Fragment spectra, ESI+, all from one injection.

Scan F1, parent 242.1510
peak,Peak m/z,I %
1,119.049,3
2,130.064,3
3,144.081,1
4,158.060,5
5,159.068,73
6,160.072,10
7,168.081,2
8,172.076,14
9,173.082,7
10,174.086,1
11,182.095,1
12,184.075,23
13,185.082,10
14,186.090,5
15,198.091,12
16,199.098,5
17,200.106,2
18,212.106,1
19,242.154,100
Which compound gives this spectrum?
Tentative formulas, best first: C16H20NO+ (65% of fragment height). If right, neutral C16H19NO, [M+H]+. Assuming C16H20NO+: assigned ions: 198.091 C13H12NO+, 184.075 C12H10NO+, 172.076 C11H10NO+, 158.060 C10H8NO+, 119.049 C8H7O+. RT = 8.7 min

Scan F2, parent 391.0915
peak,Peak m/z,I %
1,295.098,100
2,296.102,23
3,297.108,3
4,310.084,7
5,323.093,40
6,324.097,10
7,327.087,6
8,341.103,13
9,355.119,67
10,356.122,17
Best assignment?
Tentative formulas, best first: C21H16ClN4O2+ (71% of fragment height). Losses from the precursor: HCl to 355.119. RT = 8.7 min

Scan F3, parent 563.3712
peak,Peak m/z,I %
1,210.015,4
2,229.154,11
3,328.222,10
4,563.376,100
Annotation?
Composition C27H56NaO10+; not identified further. Another ion of the same compound would help confirm this. RT = 8.6 min

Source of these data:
Organism or sample type: Burkholderia
Instrument: impact
Run details: medium: LB; extract: ethyl acetate; time: 48 h
Title: Burkholderia trimethoprim LB
